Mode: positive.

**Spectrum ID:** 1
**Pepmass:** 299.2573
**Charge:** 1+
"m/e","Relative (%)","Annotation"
"57.0701","31","C4H9+"
"67.0543","15","C5H7+"
"69.0699","24","C5H9+"
"71.0855","33","C5H11+"
"81.0698","37","C6H9+"
"83.0854","29","C6H11+"
"85.1011","13","C6H13+"
"95.0854","36","C7H11+"
"97.1011","28","C7H13+"
"99.0915","9",""
"100.0756","100",""
"107.0854","11","C8H11+"
"109.1011","21","C8H13+"
"111.1167","12","C8H15+"
"123.1166","14","C9H15+"
"133.1010","9","C10H13+"
"141.1273","14","C9H17O+"
"155.1428","16","C10H19O+"
"239.2367","18","C16H31O+"
"245.2261","14","C18H29+"
"263.2367","11","C18H31O+"
"299.2582","11","precursor"
Call: The ion is C18H35O3+. Retention 371 s.
Ranked candidates for C18H34O3 [M+H]+: FA 18:1+1O, CCCCCCCCC1OC1CCCCCCCC(=O)O, p=8% | 9-Oxooctadecanoic acid, CCCCCCCCCC(=O)CCCCCCCC(=O)O, p=3% | none of these, p=89%

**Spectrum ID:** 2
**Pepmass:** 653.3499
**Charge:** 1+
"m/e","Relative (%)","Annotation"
"55.0544","1","C4H7+"
"81.0699","1","C6H9+"
"83.0854","1","C6H11+"
"93.0698","1","C7H9+"
"95.0854","1","C7H11+"
"97.1011","4","C7H13+"
"107.0854","2","C8H11+"
"125.0960","7","C8H13O+"
"135.1167","3","C10H15+"
"153.1271","2","C10H17O+"
"189.1120","5","C9H17O4+"
"211.0938","21","C9H16NaO4+"
"212.0972","1",""
"217.1431","2","C11H21O4+"
"227.1273","9","C12H19O4+"
"239.1250","8","C11H20NaO4+"
"255.1587","4","C14H23O4+"
"437.2140","13","C21H34NaO8+"
"438.2175","2",""
"465.2452","20","C23H38NaO8+"
"466.2484","3",""
"653.3492","100","precursor"
Call: C32H54NaO12+; most likely C32H54O12 as [M+Na]+. No structure assigned. Retention 371 s.

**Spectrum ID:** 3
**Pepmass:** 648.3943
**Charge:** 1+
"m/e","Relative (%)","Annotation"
"83.0855","10","C6H11+"
"97.1011","31","C7H13+"
"107.0854","13","C8H11+"
"125.0960","53","C8H13O+"
"135.1166","22","C10H15+"
"153.0909","17","C9H13O2+"
"153.1272","19","C10H17O+"
"171.1013","12","C9H15O3+"
"189.1120","66","C9H17O4+"
"217.1432","32","C11H21O4+"
"227.1275","100","C12H19O4+"
"245.1379","11","C12H21O5+"
"255.1588","54","C14H23O4+"
"397.2213","29","C21H33O7+"
"407.2425","9",""
"415.2321","44","C21H35O8+"
"425.2527","57","C23H37O7+"
"443.2634","57","C23H39O8+"
"444.2663","8",""
"577.3369","10","C32H49O9+"
"595.3467","27","C32H51O10+"
"613.3573","28","C32H53O11+"
Call: Ion formula probably C32H58NO12+. Retention 372 s.

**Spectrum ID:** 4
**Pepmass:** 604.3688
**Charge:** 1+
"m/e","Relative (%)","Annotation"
"55.0545","6","C4H7+"
"67.0543","15","C5H7+"
"83.0854","10","C6H11+"
"97.1011","29","C7H13+"
"107.0855","9","C8H11+"
"109.1011","23","C8H13+"
"125.0960","50","C8H13O+"
"153.0907","8","C9H13O2+"
"171.1013","10","C9H15O3+"
"173.1173","9","C9H17O3+"
"189.1120","60","C9H17O4+"
"227.1275","100","C12H19O4+"
"228.1310","7",""
"245.1380","7","C12H21O5+"
"381.2267","11","C21H33O6+"
"397.2215","29","C21H33O7+"
"399.2372","54","C21H35O7+"
"400.2408","7",""
"415.2320","26","C21H35O8+"
"551.3214","11","C30H47O9+"
"569.3312","28","C30H49O10+"
"570.3354","6",""
Call: Ion formula probably C30H54NO11+. Retention 372 s.

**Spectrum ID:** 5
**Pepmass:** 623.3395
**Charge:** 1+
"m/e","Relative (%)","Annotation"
"55.0545","2","C4H7+"
"67.0543","2","C5H7+"
"81.0698","3","C6H9+"
"83.0855","3","C6H11+"
"93.0699","2","C7H9+"
"95.0855","2","C7H11+"
"97.1010","6","C7H13+"
"107.0854","3","C8H11+"
"109.1012","2","C8H13+"
"123.1167","3","C9H15+"
"125.0960","9","C8H13O+"
"133.1010","2","C10H13+"
"135.1165","2","C10H15+"
"163.1115","3","C11H15O+"
"189.1120","7","C9H17O4+"
"209.1145","18","C10H18NaO3+"
"211.0939","13","C9H16NaO4+"
"227.1273","13","C12H19O4+"
"435.2350","21","C22H36NaO7+"
"436.2387","3",""
"437.2138","12","C21H34NaO8+"
"623.3380","100","precursor"
Call: C31H52NaO11+; most likely C31H52O11 as [M+Na]+. No structure assigned. Retention 373 s.

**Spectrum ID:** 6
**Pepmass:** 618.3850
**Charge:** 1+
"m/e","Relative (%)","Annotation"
"55.0545","7","C4H7+"
"67.0543","8","C5H7+"
"81.0698","11","C6H9+"
"83.0855","12","C6H11+"
"93.0698","7","C7H9+"
"97.1011","25","C7H13+"
"107.0855","10","C8H11+"
"123.1167","21","C9H15+"
"125.0960","42","C8H13O+"
"133.1011","10","C10H13+"
"171.1014","9","C9H15O3+"
"187.1328","18","C10H19O3+"
"189.1120","54","C9H17O4+"
"227.1275","100","C12H19O4+"
"228.1308","8",""
"245.1378","9","C12H21O5+"
"397.2216","42","C21H33O7+"
"413.2531","64","C22H37O7+"
"414.2556","10",""
"415.2322","30","C21H35O8+"
"583.3470","38","C31H51O10+"
"584.3505","8",""
Call: Ion formula probably C31H56NO11+. Retention 373 s.

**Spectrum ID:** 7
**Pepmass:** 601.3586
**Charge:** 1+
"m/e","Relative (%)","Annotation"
"55.0545","11","C4H7+"
"67.0543","12","C5H7+"
"81.0698","15","C6H9+"
"83.0855","16","C6H11+"
"89.0597","14","C4H9O2+"
"93.0699","12","C7H9+"
"95.0853","10","C7H11+"
"97.1011","34","C7H13+"
"107.0854","17","C8H11+"
"123.1167","26","C9H15+"
"125.0960","60","C8H13O+"
"133.1010","17","C10H13+"
"153.0907","12","C9H13O2+"
"171.1018","10","C9H15O3+"
"187.1328","18","C10H19O3+"
"189.1121","60","C9H17O4+"
"227.1275","100","C12H19O4+"
"245.1372","10","C12H21O5+"
"397.2218","32","C21H33O7+"
"413.2536","47","C22H37O7+"
"415.2323","22","C21H35O8+"
"583.3466","30","C31H51O10+"
Call: Ion formula probably C31H53O11+. This ion alone may not settle the call. Retention 373 s.

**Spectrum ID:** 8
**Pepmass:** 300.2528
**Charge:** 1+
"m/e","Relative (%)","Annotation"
"57.0701","7","C4H9+"
"58.0653","25","C3H8N+"
"71.0855","5","C5H11+"
"81.0698","5","C6H9+"
"95.0854","7","C7H11+"
"100.0756","100","C5H10NO+"
"118.0861","7","C5H12NO2+"
"258.2789","90",""
"259.2823","26",""
Call: Tentatively Val-C12:0, CCCCCCCCCCCC(=O)NC(C(=O)O)C(C)C or a related isomer (C17H33NO3, [M+H]+). Retention 373 s.

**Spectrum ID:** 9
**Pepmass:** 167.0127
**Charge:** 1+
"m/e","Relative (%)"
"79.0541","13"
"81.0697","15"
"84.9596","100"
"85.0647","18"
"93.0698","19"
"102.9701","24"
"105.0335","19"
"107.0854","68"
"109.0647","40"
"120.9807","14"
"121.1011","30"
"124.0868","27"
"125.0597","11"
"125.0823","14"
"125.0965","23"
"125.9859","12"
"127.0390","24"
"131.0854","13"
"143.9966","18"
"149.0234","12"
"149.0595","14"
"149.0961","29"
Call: Reads as inorganic or metal-containing ion. This scan alone may not settle the call. Retention 374 s.

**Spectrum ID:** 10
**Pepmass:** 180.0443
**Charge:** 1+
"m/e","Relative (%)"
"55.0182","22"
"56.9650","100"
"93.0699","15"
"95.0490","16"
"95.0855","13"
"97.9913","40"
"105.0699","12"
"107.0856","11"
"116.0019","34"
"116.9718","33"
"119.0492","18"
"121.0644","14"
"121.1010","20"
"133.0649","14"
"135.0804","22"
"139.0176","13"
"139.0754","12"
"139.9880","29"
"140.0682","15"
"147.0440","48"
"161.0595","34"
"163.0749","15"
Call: By mass alone: 105.0699 C8H9+, 55.0182 C3H3O+. No confident formula. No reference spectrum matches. Retention 374 s.

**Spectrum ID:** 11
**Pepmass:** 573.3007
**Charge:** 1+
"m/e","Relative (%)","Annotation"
"57.0702","10","C4H9+"
"59.0494","6","C3H7O+"
"71.0855","10","C5H11+"
"81.0698","6","C6H9+"
"83.0854","7","C6H11+"
"85.1011","7","C6H13+"
"95.0854","9","C7H11+"
"97.1011","6","C7H13+"
"98.9841","6","H4O4P+"
"109.1011","7","C8H13+"
"125.0960","6","C8H13O+"
"155.0102","21","C3H8O5P+"
"189.1120","4","C9H17O4+"
"227.1274","6","C12H19O4+"
"313.2734","100","C19H37O3+"
"314.2767","10",""
Call: Tentatively the lipid LPI 16:0 (C25H49O12P, [M+H]+). This scan alone may not settle the call. Retention 375 s.

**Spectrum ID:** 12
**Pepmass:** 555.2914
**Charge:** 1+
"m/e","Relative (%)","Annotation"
"57.0701","17","C4H9+"
"67.0543","5","C5H7+"
"69.0699","5","C5H9+"
"71.0855","14","C5H11+"
"81.0698","11","C6H9+"
"83.0855","10","C6H11+"
"85.1011","10","C6H13+"
"95.0854","15","C7H11+"
"97.1011","7","C7H13+"
"98.9841","21","H4O4P+"
"101.0597","7","C5H9O2+"
"109.0284","5","C6H5O2+"
"109.1011","11","C8H13+"
"123.1167","5","C9H15+"
"125.0961","5","C8H13O+"
"155.0102","100","C3H8O5P+"
"239.2367","9","C16H31O+"
"313.2734","59","C19H37O3+"
"314.2769","5",""
"317.0626","7","C9H18O10P+"
"393.2400","5","C19H38O6P+"
"401.2885","4","C22H41O6+"
Call: Probably LPI 16:0, C25H49O12P, as [M+H-H2O]+. Retention 376 s.

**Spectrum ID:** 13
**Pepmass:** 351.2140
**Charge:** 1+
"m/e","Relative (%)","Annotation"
"67.0543","4","C5H7+"
"71.0856","8","C5H11+"
"81.0699","8","C6H9+"
"83.0854","4","C6H11+"
"89.0596","4",""
"93.0698","5","C7H9+"
"95.0490","4","C6H7O+"
"95.0855","8","C7H11+"
"99.0803","6","C6H11O+"
"107.0854","6","C8H11+"
"109.1011","4","C8H13+"
"135.1169","4","C10H15+"
"142.9382","4",""
"151.1114","4","C10H15O+"
"163.1117","4","C11H15O+"
"179.1429","6","C12H19O+"
"277.2164","4","C18H29O2+"
"292.2265","8",""
"293.2107","7","C18H29O3+"
"310.2365","6",""
"311.1263","8",""
"351.2137","100","precursor"
Call: Ion formula probably C18H32NaO5+. This scan alone may not settle the call. Retention 376 s.

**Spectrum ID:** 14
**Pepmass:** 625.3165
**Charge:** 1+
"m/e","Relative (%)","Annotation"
"55.0546","3","C4H7+"
"67.0542","4","C5H7+"
"81.0699","5","C6H9+"
"83.0855","4","C6H11+"
"93.0699","3","C7H9+"
"95.0855","3","C7H11+"
"97.1011","8","C7H13+"
"107.0854","5","C8H11+"
"109.1011","6","C8H13+"
"111.0805","2","C7H11O+"
"119.0854","2","C9H11+"
"121.1009","3","C9H13+"
"125.0960","13","C8H13O+"
"133.1009","3","C10H13+"
"135.0805","2","C9H11O+"
"153.0907","3","C9H13O2+"
"189.1121","9","C9H17O4+"
"211.0940","21","C9H16NaO4+"
"227.1275","14","C12H19O4+"
"437.2134","28","C21H34NaO8+"
"438.2142","4",""
"625.3159","100","precursor"
Call: Ion formula probably C30H50NaO12+. Retention 376 s.

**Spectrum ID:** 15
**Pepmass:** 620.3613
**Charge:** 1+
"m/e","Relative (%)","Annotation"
"55.0545","12","C4H7+"
"67.0543","7","C5H7+"
"81.0699","8","C6H9+"
"83.0855","13","C6H11+"
"93.0697","7","C7H9+"
"95.0854","7","C7H11+"
"97.1012","42","C7H13+"
"107.0855","16","C8H11+"
"109.1011","9","C8H13+"
"125.0960","64","C8H13O+"
"153.0908","9","C9H13O2+"
"171.1017","11","C9H15O3+"
"189.1121","66","C9H17O4+"
"227.1276","100","C12H19O4+"
"228.1309","9",""
"245.1376","11","C12H21O5+"
"397.2218","42","C21H33O7+"
"398.2252","7",""
"415.2321","71","C21H35O8+"
"416.2340","11",""
"585.3265","34","C30H49O11+"
"586.3284","7",""
Call: Ion formula probably C30H54NO12+. Retention 376 s.

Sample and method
Source given for the study: built environment
Mass spectrometer: Q Exactive
This injection: material: metal surface swab; setting: teaching building; surface location: door_handle_labOrOffice; extract: 50% ethanol; method: C18 positive ESI Q Exactive Plus
Title: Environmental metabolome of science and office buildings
